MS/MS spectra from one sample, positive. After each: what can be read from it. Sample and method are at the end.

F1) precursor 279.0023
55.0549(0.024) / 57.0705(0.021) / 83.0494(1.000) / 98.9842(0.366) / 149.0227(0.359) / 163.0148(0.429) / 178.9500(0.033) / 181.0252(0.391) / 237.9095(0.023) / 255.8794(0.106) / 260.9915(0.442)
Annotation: Likely 3-Methyl-1,2,3,4-tetrahydroxybutane-1,3-cyclic bisphosphate, CC1(CO)OP(=O)(O)OP(=O)(O)OCC1O or a close isomer (C5H12O9P2, [M+H]+). Confidence 0.78. Retention time: 2.5 min.
Chance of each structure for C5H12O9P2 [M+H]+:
  3-Methyl-1,2,3,4-tetrahydroxybutane-1,3-cyclic bisphosphate, CC1(CO)OP(=O)(O)OP(=O)(O)OCC1O 0.47
  O=P(O)(O)OP(=O)(O)OCC1OCCC1O 0.07
  not listed 0.46
Annotated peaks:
  260.9915 = C5H11O8P2+ loss of H2O
  181.0252 = C5H10O5P+ loss of H3PO4
  98.9842 = H4O4P+
  83.0494 = C5H7O+

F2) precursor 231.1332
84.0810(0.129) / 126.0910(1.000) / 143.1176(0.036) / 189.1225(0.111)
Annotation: [M+H]+ of C10H18N2O4, probably N,N'-Diacetyl-lysine, CC(=O)NCCCCC(NC(C)=O)C(=O)O. Confidence 0.77. Retention time: 2.8 min.
Chance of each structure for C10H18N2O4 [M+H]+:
  N,N'-Diacetyl-lysine, CC(=O)NCCCCC(NC(C)=O)C(=O)O 0.77
  not listed 0.23
Annotated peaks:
  189.1225 = C8H17N2O3+ loss of C2H2O
  126.0910 = C7H12NO+
  84.0810 = C5H10N+

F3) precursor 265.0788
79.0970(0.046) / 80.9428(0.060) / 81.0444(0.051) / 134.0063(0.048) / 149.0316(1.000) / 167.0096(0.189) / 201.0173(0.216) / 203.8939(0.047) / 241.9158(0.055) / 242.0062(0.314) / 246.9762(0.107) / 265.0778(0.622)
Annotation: Tentatively Thymidine, Cc1cn(C2CC(O)C(CO)O2)c(=O)[nH]c1=O (C10H14N2O5, [M+Na]+). Confidence 0.53. Retention time: 2.9 min.
Chance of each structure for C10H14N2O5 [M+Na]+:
  Thymidine, Cc1cn(C2CC(O)C(CO)O2)c(=O)[nH]c1=O 0.53
  5-Methyl-3-deoxyuridine, Cc1cn(C2OC(CO)CC2O)c(=O)[nH]c1=O 0.03
  not listed 0.44
Annotated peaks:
  265.0778 = C10H14N2NaO5+ precursor
  149.0316 = C5H6N2NaO2+
  134.0063 = CH5NNaO5+
  81.0444 = C4H5N2+

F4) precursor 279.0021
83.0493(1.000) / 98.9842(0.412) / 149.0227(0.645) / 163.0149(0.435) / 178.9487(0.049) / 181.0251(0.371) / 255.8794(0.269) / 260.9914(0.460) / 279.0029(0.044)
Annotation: Likely 3-Methyl-1,2,3,4-tetrahydroxybutane-1,3-cyclic bisphosphate, CC1(CO)OP(=O)(O)OP(=O)(O)OCC1O or a close isomer (C5H12O9P2, [M+H]+). Confidence 0.78. Retention time: 3.3 min.
Chance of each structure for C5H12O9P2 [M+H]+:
  3-Methyl-1,2,3,4-tetrahydroxybutane-1,3-cyclic bisphosphate, CC1(CO)OP(=O)(O)OP(=O)(O)OCC1O 0.47
  O=P(O)(O)OP(=O)(O)OCC1OCCC1O 0.07
  not listed 0.46
Annotated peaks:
  279.0029 = C5H13O9P2+ precursor
  260.9914 = C5H11O8P2+ loss of H2O
  181.0251 = C5H10O5P+ loss of H3PO4
  98.9842 = H4O4P+
  83.0493 = C5H7O+

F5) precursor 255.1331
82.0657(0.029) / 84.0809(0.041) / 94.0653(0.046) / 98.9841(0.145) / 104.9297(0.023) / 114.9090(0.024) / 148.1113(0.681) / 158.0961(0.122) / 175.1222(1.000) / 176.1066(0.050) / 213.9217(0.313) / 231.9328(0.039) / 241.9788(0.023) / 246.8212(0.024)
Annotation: Tentatively pyrraline, NC(CCCCn1c(C=O)ccc1CO)C(=O)O (C12H18N2O4, [M+H]+). Confidence 0.68. Retention time: 5.6 min.
Chance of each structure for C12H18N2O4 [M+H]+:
  pyrraline, NC(CCCCn1c(C=O)ccc1CO)C(=O)O 0.68
  NC(CCCCc1cc(CO)[nH]c1C=O)C(=O)O 0.04
  not listed 0.28
Annotated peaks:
  176.1066 = C11H14NO+ loss of CH5NO3
  175.1222 = C11H15N2+ loss of CH4O4
  158.0961 = C11H12N+ loss of CH7NO4
  148.1113 = C10H14N+
  94.0653 = C6H8N+
  84.0809 = C5H10N+

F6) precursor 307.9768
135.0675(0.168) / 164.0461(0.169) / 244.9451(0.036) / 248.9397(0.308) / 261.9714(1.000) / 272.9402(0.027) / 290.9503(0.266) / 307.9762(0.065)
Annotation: Likely metal adduct ion. Confidence 0.51. Retention time: 7.0 min.

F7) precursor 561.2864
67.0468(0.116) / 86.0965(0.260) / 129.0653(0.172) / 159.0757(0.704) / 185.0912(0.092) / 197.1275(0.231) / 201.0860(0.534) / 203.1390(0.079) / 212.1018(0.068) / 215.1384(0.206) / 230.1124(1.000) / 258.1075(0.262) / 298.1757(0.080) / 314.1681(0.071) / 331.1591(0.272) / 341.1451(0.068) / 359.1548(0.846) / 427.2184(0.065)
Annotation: Fragments with one fitting formula: 159.0757 C6H11N2O3+, 129.0653 C5H9N2O2+, 86.0965 C5H12N+. No confident formula. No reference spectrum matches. Retention time: 8.8 min.

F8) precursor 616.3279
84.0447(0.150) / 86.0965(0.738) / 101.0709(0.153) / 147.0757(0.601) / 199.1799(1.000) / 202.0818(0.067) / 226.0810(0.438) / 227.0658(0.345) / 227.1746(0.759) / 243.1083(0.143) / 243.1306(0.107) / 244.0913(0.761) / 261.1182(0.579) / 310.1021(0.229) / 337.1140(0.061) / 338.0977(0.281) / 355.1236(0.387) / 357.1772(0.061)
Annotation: Fragments with one fitting formula: 147.0757 C5H11N2O3+, 101.0709 C4H9N2O+, 86.0965 C5H12N+, 84.0447 C4H6NO+. No confident formula. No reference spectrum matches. Retention time: 8.8 min.

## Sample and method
Sample origin: Planococcus maritimus
Mass spectrometer: Q Exactive Plus
Preparation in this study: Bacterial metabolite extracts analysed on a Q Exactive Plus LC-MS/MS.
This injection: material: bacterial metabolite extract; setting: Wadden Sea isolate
Data set: microbeMASST submission MPI Bremen
